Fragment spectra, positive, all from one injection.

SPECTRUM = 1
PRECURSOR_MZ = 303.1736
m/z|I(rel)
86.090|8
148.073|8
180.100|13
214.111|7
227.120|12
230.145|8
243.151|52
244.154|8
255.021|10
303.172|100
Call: Mass differences fit C2H4O2 to 243.151. Ranked ion formulas (unconfirmed): C14H27N2O3S+ (score 0.19, explains 44%); C15H28O4P+ (score 0.10, explains 49%). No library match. RT 249 s.

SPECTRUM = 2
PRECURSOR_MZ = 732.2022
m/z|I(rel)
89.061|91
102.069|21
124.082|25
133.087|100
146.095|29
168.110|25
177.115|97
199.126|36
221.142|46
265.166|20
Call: By mass alone: 89.061 C4H9O2+. Possible markers: 89.061 (polyethylene glycol unit). Formula: undetermined. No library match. RT 250 s.

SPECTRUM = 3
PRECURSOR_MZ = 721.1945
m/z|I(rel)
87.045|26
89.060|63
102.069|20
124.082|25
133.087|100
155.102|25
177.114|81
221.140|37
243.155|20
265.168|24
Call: By mass alone: 89.060 C4H9O2+, 87.045 C4H7O2+. Possible markers: 89.060 (polyethylene glycol unit). Formula: undetermined. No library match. RT 249 s.

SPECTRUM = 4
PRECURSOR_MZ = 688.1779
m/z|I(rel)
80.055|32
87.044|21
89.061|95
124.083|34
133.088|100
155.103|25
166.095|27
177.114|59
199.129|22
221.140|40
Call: By mass alone: 89.061 C4H9O2+, 87.044 C4H7O2+. Possible markers: 89.061 (polyethylene glycol unit). Formula: undetermined. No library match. RT 248 s.

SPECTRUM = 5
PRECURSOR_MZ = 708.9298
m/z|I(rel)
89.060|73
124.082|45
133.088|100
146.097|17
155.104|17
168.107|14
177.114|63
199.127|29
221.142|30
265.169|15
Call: By mass alone: 146.097 C10H12N+, 89.060 C4H9O2+. Possible markers: 89.060 (polyethylene glycol unit). Formula: undetermined. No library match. RT 248 s.

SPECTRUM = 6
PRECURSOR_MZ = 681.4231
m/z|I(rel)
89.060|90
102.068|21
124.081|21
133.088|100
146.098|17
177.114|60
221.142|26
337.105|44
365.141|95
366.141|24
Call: By mass alone: 146.098 C10H12N+, 89.060 C4H9O2+. Possible markers: 89.060 (polyethylene glycol unit). Formula: undetermined. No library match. RT 247 s.

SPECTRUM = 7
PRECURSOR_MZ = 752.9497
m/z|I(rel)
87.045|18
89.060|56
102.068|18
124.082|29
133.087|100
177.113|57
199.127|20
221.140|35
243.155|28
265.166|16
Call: By mass alone: 133.087 C6H13O3+, 89.060 C4H9O2+, 87.045 C4H7O2+. Possible markers: 133.087 (polyethylene glycol unit), 89.060 (polyethylene glycol unit). Formula: undetermined. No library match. RT 251 s.

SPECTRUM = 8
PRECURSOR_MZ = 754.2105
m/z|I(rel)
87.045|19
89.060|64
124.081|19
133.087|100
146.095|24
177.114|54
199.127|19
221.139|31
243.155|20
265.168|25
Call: By mass alone: 89.060 C4H9O2+, 87.045 C4H7O2+. Possible markers: 89.060 (polyethylene glycol unit). Formula: undetermined. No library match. RT 251 s.

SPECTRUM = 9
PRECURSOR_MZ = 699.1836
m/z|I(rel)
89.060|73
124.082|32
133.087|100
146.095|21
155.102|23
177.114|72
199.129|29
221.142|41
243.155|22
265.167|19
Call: By mass alone: 89.060 C4H9O2+. Possible markers: 89.060 (polyethylene glycol unit). Formula: undetermined. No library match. RT 248 s.

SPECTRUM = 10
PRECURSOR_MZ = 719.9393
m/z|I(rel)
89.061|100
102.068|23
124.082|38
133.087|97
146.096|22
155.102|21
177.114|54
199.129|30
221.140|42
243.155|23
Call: By mass alone: 146.096 C10H12N+, 89.061 C4H9O2+. Possible markers: 89.061 (polyethylene glycol unit). Formula: undetermined. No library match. RT 249 s.

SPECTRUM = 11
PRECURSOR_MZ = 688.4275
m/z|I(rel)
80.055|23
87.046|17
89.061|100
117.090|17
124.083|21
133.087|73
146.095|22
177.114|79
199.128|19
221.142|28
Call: By mass alone: 89.061 C4H9O2+. Possible markers: 89.061 (polyethylene glycol unit). Formula: undetermined. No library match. RT 247 s.

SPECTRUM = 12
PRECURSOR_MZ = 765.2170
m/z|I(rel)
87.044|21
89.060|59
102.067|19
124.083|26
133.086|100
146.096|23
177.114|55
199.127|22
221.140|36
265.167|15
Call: By mass alone: 89.060 C4H9O2+, 87.044 C4H7O2+. Possible markers: 89.060 (polyethylene glycol unit). Formula: undetermined. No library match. RT 252 s.

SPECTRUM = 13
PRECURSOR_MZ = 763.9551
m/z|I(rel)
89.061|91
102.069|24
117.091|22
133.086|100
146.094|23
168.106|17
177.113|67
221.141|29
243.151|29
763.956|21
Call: By mass alone: 89.061 C4H9O2+. Possible markers: 89.061 (polyethylene glycol unit). Formula: undetermined. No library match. RT 251 s.

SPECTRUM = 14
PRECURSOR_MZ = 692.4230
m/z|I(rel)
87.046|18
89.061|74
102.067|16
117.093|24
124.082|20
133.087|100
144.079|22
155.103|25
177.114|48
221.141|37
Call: By mass alone: 89.061 C4H9O2+. Possible markers: 89.061 (polyethylene glycol unit). Formula: undetermined. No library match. RT 248 s.

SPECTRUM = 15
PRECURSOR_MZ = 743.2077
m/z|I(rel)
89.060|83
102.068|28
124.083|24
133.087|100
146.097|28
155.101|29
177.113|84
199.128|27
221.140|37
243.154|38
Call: By mass alone: 146.097 C10H12N+, 89.060 C4H9O2+. Possible markers: 89.060 (polyethylene glycol unit). Formula: undetermined. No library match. RT 251 s.

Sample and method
Species: Homo sapiens
Acquired on: impact
Study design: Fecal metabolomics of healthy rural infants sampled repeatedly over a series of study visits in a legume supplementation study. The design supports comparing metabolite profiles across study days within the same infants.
Extract: ethanol-water (9:1)
Method: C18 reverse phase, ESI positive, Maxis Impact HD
Time: day 18
Material: feces
Clinical group: healthy
Study: Malawi Legume Study
Keywords: Stool, metabolomics
